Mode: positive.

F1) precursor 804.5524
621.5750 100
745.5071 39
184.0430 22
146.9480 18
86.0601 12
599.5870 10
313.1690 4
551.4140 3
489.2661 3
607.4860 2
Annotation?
Tentative composition C46H79NO8P+. A better scan would help confirm this. Observed at 1873 s.

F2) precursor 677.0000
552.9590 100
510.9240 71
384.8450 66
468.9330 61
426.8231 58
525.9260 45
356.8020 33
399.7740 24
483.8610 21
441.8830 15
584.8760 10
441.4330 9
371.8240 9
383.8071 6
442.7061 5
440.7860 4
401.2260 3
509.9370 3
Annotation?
Reads as inorganic or metal-containing ion. Observed at 1873 s.

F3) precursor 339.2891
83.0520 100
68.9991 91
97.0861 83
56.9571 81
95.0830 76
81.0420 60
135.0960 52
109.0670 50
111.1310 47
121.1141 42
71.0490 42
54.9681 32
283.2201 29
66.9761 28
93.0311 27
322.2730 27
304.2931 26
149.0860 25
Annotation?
No confident match or formula. Observed at 1873 s.

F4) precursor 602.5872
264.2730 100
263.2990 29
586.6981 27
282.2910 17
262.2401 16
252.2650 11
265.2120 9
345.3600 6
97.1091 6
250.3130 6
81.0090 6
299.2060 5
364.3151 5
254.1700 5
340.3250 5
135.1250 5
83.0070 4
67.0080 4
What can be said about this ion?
Tentative composition C40H76NO2+. Much of the strong signal is not assigned to this ion. Observed at 1873 s.

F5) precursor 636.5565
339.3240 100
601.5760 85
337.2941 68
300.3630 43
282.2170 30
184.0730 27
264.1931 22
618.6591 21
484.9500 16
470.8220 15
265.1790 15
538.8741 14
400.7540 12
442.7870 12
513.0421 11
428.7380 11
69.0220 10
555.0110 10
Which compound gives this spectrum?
Tentative composition C39H74NO5+. Observed at 1873 s.

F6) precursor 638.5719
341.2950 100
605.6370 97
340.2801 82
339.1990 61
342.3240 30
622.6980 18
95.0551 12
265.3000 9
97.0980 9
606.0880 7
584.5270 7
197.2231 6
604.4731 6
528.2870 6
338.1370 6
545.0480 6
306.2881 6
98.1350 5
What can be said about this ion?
Ion formula C39H76NO5+; adduct and structure open. A better scan would help confirm this. Much of the strong signal is not assigned to this ion. Observed at 1874 s.

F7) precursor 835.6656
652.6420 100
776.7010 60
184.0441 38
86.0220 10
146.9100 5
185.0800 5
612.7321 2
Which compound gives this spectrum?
Ion formula C47H93N2NaO6P+; adduct and structure open. A better scan would help confirm this. Observed at 1874 s.

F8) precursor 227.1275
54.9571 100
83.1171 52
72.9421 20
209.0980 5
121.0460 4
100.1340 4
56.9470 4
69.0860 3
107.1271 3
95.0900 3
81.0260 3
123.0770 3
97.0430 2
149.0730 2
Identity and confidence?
Ion formula C12H19O4+; adduct and structure open. A better scan would help confirm this. Much of the strong signal is not assigned to this ion. Observed at 1874 s.

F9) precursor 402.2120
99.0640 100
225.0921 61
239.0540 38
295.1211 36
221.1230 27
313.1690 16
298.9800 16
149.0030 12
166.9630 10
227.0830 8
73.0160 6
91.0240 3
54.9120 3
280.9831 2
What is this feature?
Reads as siloxane background ion. A better scan would help confirm this. Observed at 1874 s.

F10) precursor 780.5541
597.5680 100
184.0181 90
721.5471 52 C41H79NaO6P+ (CHNO2 lost)
146.9440 44 CHNaO5P+
575.5861 34
86.0751 21
465.2670 3
71.0170 2
Which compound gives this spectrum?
Probably PC 34:2, C42H80NO8P, as [M+Na]+. Another ion of the same compound would help confirm this. Observed at 1875 s.

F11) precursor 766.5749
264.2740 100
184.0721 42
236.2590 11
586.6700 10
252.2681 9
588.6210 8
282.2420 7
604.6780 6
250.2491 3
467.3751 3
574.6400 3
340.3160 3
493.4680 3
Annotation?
Tentative composition C44H81NO7P+. A better scan would help confirm this. Much of the strong signal is not assigned to this ion. Observed at 1875 s.

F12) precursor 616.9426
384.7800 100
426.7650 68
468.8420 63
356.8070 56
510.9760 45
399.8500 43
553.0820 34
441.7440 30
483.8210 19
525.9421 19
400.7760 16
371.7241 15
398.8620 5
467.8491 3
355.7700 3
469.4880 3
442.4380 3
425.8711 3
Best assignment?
Reads as inorganic or metal-containing ion. Observed at 1875 s.

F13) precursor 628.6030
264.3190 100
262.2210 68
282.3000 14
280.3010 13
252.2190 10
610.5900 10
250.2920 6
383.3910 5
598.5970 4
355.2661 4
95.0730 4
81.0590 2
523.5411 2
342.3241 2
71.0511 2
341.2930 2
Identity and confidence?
Tentative composition C42H78NO2+. A better scan would help confirm this. Much of the strong signal is not assigned to this ion. Observed at 1875 s.

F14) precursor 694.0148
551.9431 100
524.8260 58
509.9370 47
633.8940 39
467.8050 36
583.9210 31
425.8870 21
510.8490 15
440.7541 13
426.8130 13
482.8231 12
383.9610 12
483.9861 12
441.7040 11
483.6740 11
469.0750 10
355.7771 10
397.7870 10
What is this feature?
Reads as inorganic or metal-containing ion. Observed at 1876 s.

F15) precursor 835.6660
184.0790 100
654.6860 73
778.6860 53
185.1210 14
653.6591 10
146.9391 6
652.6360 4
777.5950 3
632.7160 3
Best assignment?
Ion formula C47H93N2NaO6P+; adduct and structure open. A better scan would help confirm this. Observed at 1876 s.

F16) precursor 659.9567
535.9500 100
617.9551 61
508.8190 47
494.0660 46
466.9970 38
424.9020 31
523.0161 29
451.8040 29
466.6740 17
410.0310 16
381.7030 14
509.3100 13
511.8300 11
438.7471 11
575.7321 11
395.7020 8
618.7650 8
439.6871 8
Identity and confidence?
Reads as inorganic or metal-containing ion. Observed at 1876 s.

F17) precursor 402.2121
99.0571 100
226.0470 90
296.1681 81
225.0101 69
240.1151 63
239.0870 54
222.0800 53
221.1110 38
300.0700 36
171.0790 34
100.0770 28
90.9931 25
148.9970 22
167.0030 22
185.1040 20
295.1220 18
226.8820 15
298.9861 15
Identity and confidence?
Reads as siloxane background ion. A better scan would help confirm this. Observed at 1876 s.

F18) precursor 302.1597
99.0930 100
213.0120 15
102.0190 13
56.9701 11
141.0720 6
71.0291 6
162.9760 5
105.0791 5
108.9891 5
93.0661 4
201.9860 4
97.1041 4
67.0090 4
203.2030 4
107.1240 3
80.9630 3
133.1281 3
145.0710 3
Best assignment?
Ion formula C14H24NO6+; adduct and structure open. A better scan would help confirm this. Much of the strong signal is not assigned to this ion. Observed at 1876 s.

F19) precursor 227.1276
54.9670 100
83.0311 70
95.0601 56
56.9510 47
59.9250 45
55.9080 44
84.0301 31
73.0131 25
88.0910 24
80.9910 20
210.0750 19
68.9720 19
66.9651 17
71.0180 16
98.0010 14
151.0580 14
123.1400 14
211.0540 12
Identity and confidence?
Ion formula C12H19O4+; adduct and structure open. A better scan would help confirm this. Much of the strong signal is not assigned to this ion. Observed at 1876 s.

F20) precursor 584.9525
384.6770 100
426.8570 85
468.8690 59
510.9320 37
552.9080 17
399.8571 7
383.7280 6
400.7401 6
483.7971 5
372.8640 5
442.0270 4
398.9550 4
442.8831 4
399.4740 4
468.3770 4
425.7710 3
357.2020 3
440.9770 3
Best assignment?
Reads as inorganic or metal-containing ion. Observed at 1876 s.

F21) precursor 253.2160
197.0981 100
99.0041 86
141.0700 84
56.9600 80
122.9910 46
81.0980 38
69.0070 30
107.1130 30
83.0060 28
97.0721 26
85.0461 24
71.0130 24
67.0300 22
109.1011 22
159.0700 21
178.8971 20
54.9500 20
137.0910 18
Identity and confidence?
Tentative composition C16H29O2+. Much of the strong signal is not assigned to this ion. Observed at 1876 s.

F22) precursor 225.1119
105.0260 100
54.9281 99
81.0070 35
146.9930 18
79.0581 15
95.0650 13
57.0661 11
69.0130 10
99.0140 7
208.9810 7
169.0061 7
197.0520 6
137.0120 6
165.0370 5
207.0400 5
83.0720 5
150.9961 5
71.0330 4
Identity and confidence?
Ion formula C12H17O4+; adduct and structure open. A better scan would help confirm this. Observed at 1877 s.

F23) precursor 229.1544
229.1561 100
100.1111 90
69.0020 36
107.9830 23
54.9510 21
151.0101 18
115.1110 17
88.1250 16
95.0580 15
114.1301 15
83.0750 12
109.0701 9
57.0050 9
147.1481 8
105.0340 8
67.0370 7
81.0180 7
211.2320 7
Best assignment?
Precursor loses C5H7NO3 to 100.1111. Observed at 1877 s.

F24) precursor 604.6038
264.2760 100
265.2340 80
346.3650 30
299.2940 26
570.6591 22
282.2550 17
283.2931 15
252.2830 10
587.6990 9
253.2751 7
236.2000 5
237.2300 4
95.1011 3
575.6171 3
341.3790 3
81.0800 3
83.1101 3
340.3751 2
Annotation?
Ion formula C40H78NO2+; adduct and structure open. A better scan would help confirm this. Much of the strong signal is not assigned to this ion. Observed at 1877 s.

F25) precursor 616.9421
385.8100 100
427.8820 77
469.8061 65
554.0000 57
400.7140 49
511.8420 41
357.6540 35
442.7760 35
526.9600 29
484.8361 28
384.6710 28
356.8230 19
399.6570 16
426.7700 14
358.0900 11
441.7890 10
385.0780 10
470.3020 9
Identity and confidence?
Reads as inorganic or metal-containing ion. Observed at 1877 s.

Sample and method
Species: Homo sapiens
Instrument: Orbitrap Eclipse
This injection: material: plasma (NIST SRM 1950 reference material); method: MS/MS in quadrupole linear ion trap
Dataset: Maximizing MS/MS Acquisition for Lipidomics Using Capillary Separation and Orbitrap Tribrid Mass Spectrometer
